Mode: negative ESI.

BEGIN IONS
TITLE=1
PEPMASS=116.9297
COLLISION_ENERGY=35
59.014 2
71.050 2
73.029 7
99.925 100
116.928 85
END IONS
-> Likely inorganic or metal-containing ion. Observed at 4.4 min.

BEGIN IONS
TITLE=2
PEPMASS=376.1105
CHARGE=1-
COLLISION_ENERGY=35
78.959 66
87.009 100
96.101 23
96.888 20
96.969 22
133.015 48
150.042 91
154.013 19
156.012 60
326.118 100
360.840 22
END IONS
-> Tentatively Sulpiride, CCN1CCCC1CNC(=O)c1cc(S(N)(=O)=O)ccc1OC (C15H23N3O4S, [M+Cl]-). Observed at 4.7 min.

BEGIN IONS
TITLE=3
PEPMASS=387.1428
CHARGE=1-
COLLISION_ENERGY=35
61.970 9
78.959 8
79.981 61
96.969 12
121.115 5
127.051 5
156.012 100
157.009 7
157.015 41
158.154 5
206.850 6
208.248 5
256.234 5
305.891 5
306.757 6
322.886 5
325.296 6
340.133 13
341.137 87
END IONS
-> Ion formula C16H24N3O6S-; adduct and structure open. Class: Benzene and substituted derivatives. The selected precursor is its M+1 isotope peak. Observed at 4.7 min.

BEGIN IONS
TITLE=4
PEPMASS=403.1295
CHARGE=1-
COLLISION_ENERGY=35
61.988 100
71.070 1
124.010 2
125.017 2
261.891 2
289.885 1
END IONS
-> Tentative formulas, best first: C15H23N4O7S-, score 0.45. Observed at 4.7 min.

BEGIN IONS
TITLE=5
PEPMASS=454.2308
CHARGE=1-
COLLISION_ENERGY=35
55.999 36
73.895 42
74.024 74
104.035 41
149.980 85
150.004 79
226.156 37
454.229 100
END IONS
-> Likely formula C20H33N5O7 ([M-H]-, ion C20H32N5O7-). Class: Polypeptides. A better scan would help confirm this. Observed at 4.9 min.
Annotated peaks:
  74.024 = C2H4NO2-
  104.035 = C3H6NO3-
  150.004 = C3H4NO6-
  226.156 = C11H20N3O2-
  454.229 = C20H32N5O7- precursor
Structure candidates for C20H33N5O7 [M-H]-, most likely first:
  CC(C)C(NC(=O)C1CCCN1C(=O)CNC(=O)C1CCCN1)C(=O)NC(CO)C(=O)O (in silico) 10%
  CC(C)C(NC(=O)C1CCCN1C(=O)C1CCCN1C(=O)CN)C(=O)NC(CO)C(=O)O (in silico) 7%
  other 83%

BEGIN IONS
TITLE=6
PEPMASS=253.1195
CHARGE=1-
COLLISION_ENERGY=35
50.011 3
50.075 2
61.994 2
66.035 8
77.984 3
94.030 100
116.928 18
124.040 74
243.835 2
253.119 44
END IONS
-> Likely formula C12H18N2O4 ([M-H]-, ion C12H17N2O4-). A better scan would help confirm this. Observed at 5.2 min.
Annotated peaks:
  66.035 = C4H4N-
  94.030 = C5H4NO-
  124.040 = C6H6NO2-
  253.119 = C12H17N2O4- precursor
Structure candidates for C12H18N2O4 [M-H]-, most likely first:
  pyrraline, NC(CCCCn1c(C=O)ccc1CO)C(=O)O 21%
  Pyridosine, Cc1cc(=O)c(O)cn1CCCCC(N)C(=O)O 5%
  NC(CCCC[n+]1cc([O-])cc(CO)c1)C(=O)O 3%
  CCCCC(Nn1c(C=O)ccc1CO)C(=O)O 3%
  other 68%

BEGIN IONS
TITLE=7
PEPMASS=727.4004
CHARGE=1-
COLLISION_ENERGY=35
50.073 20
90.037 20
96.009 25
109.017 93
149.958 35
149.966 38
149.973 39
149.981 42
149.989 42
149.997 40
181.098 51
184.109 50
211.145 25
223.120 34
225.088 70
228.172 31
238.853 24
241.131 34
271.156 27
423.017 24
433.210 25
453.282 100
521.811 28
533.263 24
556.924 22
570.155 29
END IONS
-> Likely formula C32H56N8O11 ([M-H]-, ion C32H55N8O11-). A better scan would help confirm this. Observed at 5.2 min.
Annotated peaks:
  96.009 = C4H2NO2-
  109.017 = C5H3NO2-•
  181.098 = C9H13N2O2-
  184.109 = C8H14N3O2-
  211.145 = C11H19N2O2-
  223.120 = C10H15N4O2-
  225.088 = C10H13N2O4-
  241.131 = C12H19NO4-•
  271.156 = C15H19N4O-
  433.210 = C23H31NO7-•
  453.282 = C21H37N6O5-

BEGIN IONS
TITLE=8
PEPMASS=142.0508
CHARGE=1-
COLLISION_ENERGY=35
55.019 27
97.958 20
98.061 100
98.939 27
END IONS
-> Likely formula C6H9NO3 ([M-H]-, ion C6H8NO3-). Observed at 5.2 min.
Annotated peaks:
  55.019 = C3H3O- loss of C3H5NO2
  98.061 = C5H8NO- loss of CO2

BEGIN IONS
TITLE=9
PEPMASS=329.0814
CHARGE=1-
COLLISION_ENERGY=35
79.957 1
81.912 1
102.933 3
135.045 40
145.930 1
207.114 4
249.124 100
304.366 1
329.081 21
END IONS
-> Likely formula C13H18N2O6S ([M-H]-, ion C13H17N2O6S-). Observed at 5.3 min.
Annotated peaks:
  135.045 = C8H7O2-
  207.114 = C11H15N2O2-
  249.124 = C13H17N2O3- loss of SO3
  329.081 = C13H17N2O6S- precursor

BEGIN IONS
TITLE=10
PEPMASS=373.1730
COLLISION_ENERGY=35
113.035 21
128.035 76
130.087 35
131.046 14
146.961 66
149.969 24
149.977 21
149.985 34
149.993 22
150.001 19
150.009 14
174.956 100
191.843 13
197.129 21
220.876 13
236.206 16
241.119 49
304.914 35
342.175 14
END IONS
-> Ion formula C15H25N4O7-; adduct and structure open. A better scan would help confirm this. Much of the strong signal is not assigned to this ion. Observed at 5.3 min.

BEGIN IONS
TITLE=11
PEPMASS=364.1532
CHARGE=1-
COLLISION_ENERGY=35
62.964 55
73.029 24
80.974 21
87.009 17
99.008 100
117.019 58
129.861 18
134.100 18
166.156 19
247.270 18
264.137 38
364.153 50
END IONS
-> Tentative formulas, best first: C15H27NO7P-, score 0.81. The first would be C15H28NO7P as [M-H]-. Assuming C15H27NO7P-: main product ions: 264.137 C11H23NO4P-, 117.019 C4H5O4-, 99.008 C4H3O3-, 87.009 C3H3O3-, 80.974 H2O3P-, 73.029 C3H5O2-. Observed at 5.3 min.

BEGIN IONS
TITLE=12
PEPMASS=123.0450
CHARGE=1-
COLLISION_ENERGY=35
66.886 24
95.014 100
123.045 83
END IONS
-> Ion formula C7H7O2-; adduct and structure open. A better scan would help confirm this. Observed at 5.3 min.
Annotated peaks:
  95.014 = C5H3O2- loss of C2H4
  123.045 = C7H7O2- precursor
Structure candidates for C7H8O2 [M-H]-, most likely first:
  3-hydroxybenzyl alcohol, OCc1cccc(O)c1 29%
  other 71%

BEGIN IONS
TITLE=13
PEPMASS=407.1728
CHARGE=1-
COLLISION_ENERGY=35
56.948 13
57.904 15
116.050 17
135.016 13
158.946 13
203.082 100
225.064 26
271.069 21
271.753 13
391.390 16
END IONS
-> Ion formula C22H23N4O4-; adduct and structure open. A better scan would help confirm this. Observed at 5.5 min.
Annotated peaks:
  116.050 = C8H6N-
  203.082 = C11H11N2O2-

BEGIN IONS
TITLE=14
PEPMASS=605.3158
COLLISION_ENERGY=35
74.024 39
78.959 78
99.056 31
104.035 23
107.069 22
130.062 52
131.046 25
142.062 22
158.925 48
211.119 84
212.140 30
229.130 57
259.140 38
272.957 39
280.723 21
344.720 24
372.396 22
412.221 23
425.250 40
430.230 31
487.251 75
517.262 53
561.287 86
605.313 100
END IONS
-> Precursor loses C6H12O6 to 425.250. Observed at 6.1 min.

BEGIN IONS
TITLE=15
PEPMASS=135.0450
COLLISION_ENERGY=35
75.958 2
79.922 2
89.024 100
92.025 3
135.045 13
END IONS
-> Ion formula probably C8H7O2-. Much of the strong signal is not assigned to this ion. Observed at 6.2 min.

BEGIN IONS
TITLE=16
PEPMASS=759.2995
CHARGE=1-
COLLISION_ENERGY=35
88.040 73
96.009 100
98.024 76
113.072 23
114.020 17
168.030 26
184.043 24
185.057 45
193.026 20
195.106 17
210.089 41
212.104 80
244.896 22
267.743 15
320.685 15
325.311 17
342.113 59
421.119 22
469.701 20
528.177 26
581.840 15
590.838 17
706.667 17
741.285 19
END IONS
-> Unknown. Observed at 6.4 min.

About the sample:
Source: Homo sapiens
Acquired on: Thermo Fusion Tribrid Orbitrap
Sample metadata: clinical group: ulcerative colitis; material: colon biopsy; treatment: before FMT-AID; chromatography: Reversed phase; ACQUITY UPLC CSH C18 (100 x 1 mm, 1.7 um); factor: Pre-FMT; sample source: Biopsy
Project: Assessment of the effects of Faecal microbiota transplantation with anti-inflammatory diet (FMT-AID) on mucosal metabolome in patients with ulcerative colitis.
